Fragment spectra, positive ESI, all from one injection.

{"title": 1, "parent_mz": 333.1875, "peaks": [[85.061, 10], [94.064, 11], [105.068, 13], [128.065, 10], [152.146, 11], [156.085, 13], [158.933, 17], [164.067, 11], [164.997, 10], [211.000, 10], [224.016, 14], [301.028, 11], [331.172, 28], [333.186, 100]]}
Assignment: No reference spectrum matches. No confident formula. RT 2.5 min.

{"title": 2, "parent_mz": 526.3126, "peaks": [[86.096, 46, "C5H12N+"], [88.040, 27, "C3H6NO2+"], [98.984, 61, "H4O4P+"], [104.107, 29, "C5H14NO+"], [109.105, 8], [125.000, 40, "C2H6O4P+"], [155.011, 18], [173.018, 10], [184.074, 100, "C5H15NO4P+"], [185.077, 14], [341.303, 47, "C21H41O3+"], [342.299, 9, "C20H40NO3+"], [354.304, 8, "C21H40NO3+"], [524.367, 19]]}
Assignment: Probably LPS 18:0, C24H48NO9P, as [M+H]+. RT 3.6 min.

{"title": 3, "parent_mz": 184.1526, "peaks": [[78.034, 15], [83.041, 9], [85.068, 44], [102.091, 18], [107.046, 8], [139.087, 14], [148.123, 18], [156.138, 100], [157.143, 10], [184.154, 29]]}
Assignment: Reads as inorganic or metal-containing ion. A better scan would help confirm this. RT 2.7 min.

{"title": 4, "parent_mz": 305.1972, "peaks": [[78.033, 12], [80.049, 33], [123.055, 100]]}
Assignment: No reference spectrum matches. Candidate ion formulas, none certain: C16H25N4O2+ (score 0.16, explains 59%). RT 2.7 min.

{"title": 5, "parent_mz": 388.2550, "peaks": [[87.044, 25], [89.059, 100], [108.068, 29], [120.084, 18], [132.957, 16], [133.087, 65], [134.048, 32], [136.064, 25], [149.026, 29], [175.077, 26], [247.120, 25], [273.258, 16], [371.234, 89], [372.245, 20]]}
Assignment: Tentative composition C16H38NO9+. A better scan would help confirm this. RT 2.4 min.

{"title": 6, "parent_mz": 192.1018, "peaks": [[106.065, 3, "C7H8N+"], [107.072, 20], [108.080, 16, "C7H10N+"], [109.084, 4], [120.078, 2], [134.059, 24, "C8H8NO+"], [135.044, 2, "C8H7O2+"], [135.061, 2], [149.082, 12], [150.092, 33, "C9H12NO+"], [151.095, 2], [174.093, 4, "C11H12NO+"], [181.074, 5], [192.101, 100, "C11H14NO2+ (precursor)"]]}
Assignment: Ion formula C11H14NO2+; adduct and structure open. Class: Pyridines and derivatives. A better scan would help confirm this. RT 2.5 min.

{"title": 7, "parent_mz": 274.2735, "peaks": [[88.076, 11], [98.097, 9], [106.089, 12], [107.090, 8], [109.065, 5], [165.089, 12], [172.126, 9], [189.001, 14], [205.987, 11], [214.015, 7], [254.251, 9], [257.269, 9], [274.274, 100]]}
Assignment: Ion formula C16H36NO2+; adduct and structure open. A better scan would help confirm this. RT 2.9 min.

{"title": 8, "parent_mz": 476.3073, "peaks": [[81.034, 10, "C5H5O+"], [86.096, 15], [87.044, 30, "C4H7O2+"], [89.059, 100, "C4H9O2+ (piece *CCOCCO)"], [98.060, 10], [112.053, 17], [120.079, 12], [133.086, 37, "C6H13O3+ (piece *CCOCCOCCO)"], [136.061, 17], [268.127, 10], [269.102, 10], [356.911, 10], [459.278, 27, "C20H43O11+"], [476.309, 26, "C20H46NO11+ (precursor)"]]}
Assignment: [M+NH4]+ of C20H42O11, probably decaethylene glycol, OCCOCCOCCOCCOCCOCCOCCOCCOCCOCCO. RT 2.4 min.
Candidates for C20H42O11 [M+NH4]+, with the chance of each: decaethylene glycol, OCCOCCOCCOCCOCCOCCOCCOCCOCCOCCO: 0.83; other: 0.17

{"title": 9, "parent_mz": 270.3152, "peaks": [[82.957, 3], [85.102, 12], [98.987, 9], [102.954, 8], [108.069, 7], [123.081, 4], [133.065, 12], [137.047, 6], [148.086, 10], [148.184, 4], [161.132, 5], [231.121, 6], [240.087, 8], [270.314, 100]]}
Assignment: Tentative composition C18H40N+. RT 3.5 min.

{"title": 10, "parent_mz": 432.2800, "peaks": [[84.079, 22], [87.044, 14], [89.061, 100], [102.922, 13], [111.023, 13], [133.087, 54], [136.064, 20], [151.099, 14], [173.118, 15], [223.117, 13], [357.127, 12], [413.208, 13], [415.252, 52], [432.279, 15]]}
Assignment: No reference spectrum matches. No confident formula. Mass differences fit NH3 to 415.252. Small ions: 89.061 C4H9O2+, 87.044 C4H7O2+, 84.079 C5H10N+. RT 2.5 min.

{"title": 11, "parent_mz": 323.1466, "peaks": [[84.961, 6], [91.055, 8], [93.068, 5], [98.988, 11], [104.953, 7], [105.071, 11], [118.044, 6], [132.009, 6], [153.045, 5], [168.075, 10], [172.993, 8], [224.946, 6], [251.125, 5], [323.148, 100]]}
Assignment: Tentative composition C15H24NaO6+. A better scan would help confirm this. RT 3.1 min.

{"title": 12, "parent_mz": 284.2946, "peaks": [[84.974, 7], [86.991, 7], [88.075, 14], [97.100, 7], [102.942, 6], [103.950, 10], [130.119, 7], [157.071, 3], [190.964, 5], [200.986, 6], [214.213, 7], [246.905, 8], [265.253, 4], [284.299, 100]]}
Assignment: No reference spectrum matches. No confident formula. Small ions: 97.100 C7H13+, 88.075 C4H10NO+. RT 4.2 min.

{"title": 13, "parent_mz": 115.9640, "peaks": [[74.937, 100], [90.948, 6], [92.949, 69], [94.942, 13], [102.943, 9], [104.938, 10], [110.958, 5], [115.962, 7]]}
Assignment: Reads as inorganic or metal-containing ion. RT 3.3 min.

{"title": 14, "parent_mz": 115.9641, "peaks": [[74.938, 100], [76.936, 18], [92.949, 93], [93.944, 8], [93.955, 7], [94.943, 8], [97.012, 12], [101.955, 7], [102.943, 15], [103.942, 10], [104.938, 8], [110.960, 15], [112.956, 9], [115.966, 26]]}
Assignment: Reads as inorganic or metal-containing ion. RT 3.9 min.

{"title": 15, "parent_mz": 526.3124, "peaks": [[81.070, 14, "C6H9+"], [83.089, 12], [85.101, 10, "C6H13+"], [86.060, 28, "C4H8NO+"], [88.039, 44, "C3H6NO2+"], [97.103, 11], [98.984, 92, "H4O4P+"], [123.114, 10], [124.999, 11, "C2H6O4P+"], [155.010, 14, "C3H8O5P+"], [173.021, 16, "C3H10O6P+"], [184.076, 13, "C12H10NO+"], [341.306, 100, "C21H41O3+"], [342.307, 14]]}
Assignment: A weak lead: LPS 18:0, C24H48NO9P, [M+H]+. RT 4.2 min.

{"title": 16, "parent_mz": 520.3314, "peaks": [[84.080, 19], [86.096, 22], [87.043, 21, "C4H7O2+"], [89.061, 100, "C4H9O2+"], [107.068, 21], [119.035, 14, "C4H7O4+"], [133.086, 34, "C6H13O3+"], [151.119, 25], [177.109, 14], [253.135, 11], [265.034, 12], [361.108, 11], [443.126, 11], [503.308, 48, "C22H47O12+"]]}
Assignment: Tentative composition C22H50NO12+. RT 2.5 min.

{"title": 17, "parent_mz": 123.0556, "peaks": [[78.033, 12, "C5H4N+"], [80.050, 84, "C5H6N+"], [81.054, 3], [96.046, 7, "C5H6NO+"], [106.029, 5, "C6H4NO+"], [123.056, 100, "C6H7N2O+ (precursor)"]]}
Assignment: [M+H]+ of C6H6N2O, probably Nicotinamide, NC(=O)c1cccnc1. Class: Pyridines and derivatives. RT 3.8 min.
Candidates for C6H6N2O [M+H]+, with the chance of each: Nicotinamide, NC(=O)c1cccnc1: 0.90; other: 0.10

{"title": 18, "parent_mz": 166.0972, "peaks": [[84.083, 9], [107.061, 12, "C6H7N2+"], [109.053, 11], [124.086, 100, "C6H10N3+"], [135.069, 8], [139.097, 12]]}
Assignment: Likely formula C8H11N3O ([M+H]+, ion C8H12N3O+). A better scan would help confirm this. RT 4.2 min.
Candidates for C8H11N3O [M+H]+, with the chance of each: N-(4,6-dimethylpyrimidin-2-yl)acetamide, CC(=O)Nc1nc(C)cc(C)n1: 0.15; other: 0.85

{"title": 19, "parent_mz": 279.1580, "peaks": [[81.034, 5, "C5H5O+"], [83.087, 5, "C6H11+"], [91.058, 13], [93.066, 9], [97.106, 7], [105.044, 5], [116.962, 6], [121.028, 35, "C7H5O2+"], [142.080, 7], [149.024, 100, "C8H5O3+"], [150.033, 6], [184.927, 4], [187.122, 6], [196.104, 7]]}
Assignment: Likely formula C16H22O4 ([M+H]+, ion C16H23O4+). Class: Benzene and substituted derivatives. RT 3.7 min.
Candidates for C16H22O4 [M+H]+, with the chance of each: Diisobutyl phthalate, CC(C)COC(=O)c1ccccc1C(=O)OCC(C)C: 0.13; Dibutyl phthalate, CCCCOC(=O)c1ccccc1C(=O)OCCCC: 0.05; Butyl isobutyl phthalate, CCCCOC(=O)c1ccccc1C(=O)OCC(C)C: 0.05; Octyl hydrogen phthalate, CCCCCCCCOC(=O)c1ccccc1C(=O)O: 0.04; other: 0.73

{"title": 20, "parent_mz": 325.0974, "peaks": [[79.053, 23, "C6H7+"], [92.049, 100, "C6H6N+"], [94.064, 40, "C6H8N+"], [99.056, 16, "C4H7N2O+"], [106.065, 61, "C7H8N+"], [108.046, 77], [110.064, 13], [122.060, 96, "C7H8NO+"], [142.064, 23, "C10H8N+"], [156.013, 36, "C6H6NO2S+"], [156.075, 35], [174.072, 14], [297.067, 18, "C11H13N4O4S+"], [325.095, 35, "C13H17N4O4S+ (precursor)"]]}
Assignment: Likely formula C13H16N4O4S ([M+H]+, ion C13H17N4O4S+). Class: Benzene and substituted derivatives. RT 2.8 min.

{"title": 21, "parent_mz": 343.2954, "peaks": [[81.071, 12, "C6H9+"], [91.055, 16, "C7H7+"], [98.984, 12], [114.067, 15], [115.078, 10], [121.010, 14], [151.938, 11], [153.005, 19], [154.055, 13], [165.165, 12, "C12H21+"], [192.918, 10], [240.234, 100, "C15H30NO+"], [244.211, 23], [254.099, 12]]}
Assignment: Tentative composition C19H39N2O3+. Class: Carboxylic acids and derivatives. RT 2.9 min.

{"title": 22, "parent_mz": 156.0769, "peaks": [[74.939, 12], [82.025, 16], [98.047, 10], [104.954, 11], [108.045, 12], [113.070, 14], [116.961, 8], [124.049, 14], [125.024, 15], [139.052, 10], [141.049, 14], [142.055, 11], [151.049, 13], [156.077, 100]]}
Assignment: Ion formula C6H10N3O2+; adduct and structure open. A better scan would help confirm this. RT 2.7 min.

{"title": 23, "parent_mz": 564.3600, "peaks": [[84.043, 14], [85.083, 12], [87.044, 26, "C4H7O2+"], [89.061, 100, "C4H9O2+"], [111.043, 10, "C6H7O2+"], [129.105, 10], [133.086, 41, "C6H13O3+"], [136.061, 48], [157.045, 17], [175.095, 11, "C8H15O4+"], [330.056, 11], [463.943, 10], [547.324, 20], [564.358, 29, "C24H54NO13+ (precursor)"]]}
Assignment: Tentative composition C24H54NO13+. RT 2.5 min.

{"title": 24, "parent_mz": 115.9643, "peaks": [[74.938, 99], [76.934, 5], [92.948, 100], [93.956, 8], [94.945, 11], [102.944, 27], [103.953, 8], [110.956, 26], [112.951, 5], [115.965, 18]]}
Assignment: Reads as inorganic or metal-containing ion. RT 4.3 min.

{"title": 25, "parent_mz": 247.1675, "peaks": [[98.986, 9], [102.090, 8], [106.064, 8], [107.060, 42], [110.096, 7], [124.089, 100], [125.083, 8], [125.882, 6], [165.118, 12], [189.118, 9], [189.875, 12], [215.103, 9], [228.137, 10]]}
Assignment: Ion formula C12H19N6+; adduct and structure open. A better scan would help confirm this. Much of the strong signal is not assigned to this ion. RT 4.2 min.

{"title": 26, "parent_mz": 608.3837, "peaks": [[81.032, 18, "C5H5O+"], [84.083, 32], [86.097, 30], [88.039, 16], [89.058, 100, "C4H9O2+"], [96.049, 21], [110.068, 33], [129.102, 40], [133.085, 41, "C6H13O3+"], [138.056, 29], [177.112, 21, "C8H17O4+"], [193.062, 18], [591.360, 26, "C26H55O14+"], [608.385, 42, "C26H58NO14+ (precursor)"]]}
Assignment: Tentative composition C26H58NO14+. RT 2.5 min.

{"title": 27, "parent_mz": 333.0628, "peaks": [[101.061, 16, "C5H9O2+"], [102.860, 9], [119.055, 24], [134.052, 12], [137.005, 12], [156.065, 13], [165.958, 11], [166.945, 15], [186.069, 16, "C7H12N3OS+"], [192.926, 9], [194.937, 26], [203.139, 6], [333.061, 100, "C12H14N4NaO4S+ (precursor)"]]}
Assignment: Ion formula C12H14N4NaO4S+; adduct and structure open. Class: Benzene and substituted derivatives. Another ion of the same compound would help confirm this. RT 2.7 min.

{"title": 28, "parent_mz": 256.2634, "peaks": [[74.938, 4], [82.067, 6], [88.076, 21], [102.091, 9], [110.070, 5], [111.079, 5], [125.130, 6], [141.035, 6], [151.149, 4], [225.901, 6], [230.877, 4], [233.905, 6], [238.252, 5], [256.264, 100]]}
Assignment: Likely formula C16H33NO ([M+H]+, ion C16H34NO+). RT 4.0 min.

{"title": 29, "parent_mz": 123.0552, "peaks": [[78.034, 12, "C5H4N+"], [80.049, 83, "C5H6N+"], [96.044, 27, "C5H6NO+"], [106.031, 3], [123.056, 100, "C6H7N2O+ (precursor)"]]}
Assignment: [M+H]+ of C6H6N2O, probably Nicotinamide, NC(=O)c1cccnc1. Class: Pyridines and derivatives. RT 4.4 min.
Candidates for C6H6N2O [M+H]+, with the chance of each: Nicotinamide, NC(=O)c1cccnc1: 0.90; other: 0.10

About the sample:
MS platform: maXis
Run type: blank
Title: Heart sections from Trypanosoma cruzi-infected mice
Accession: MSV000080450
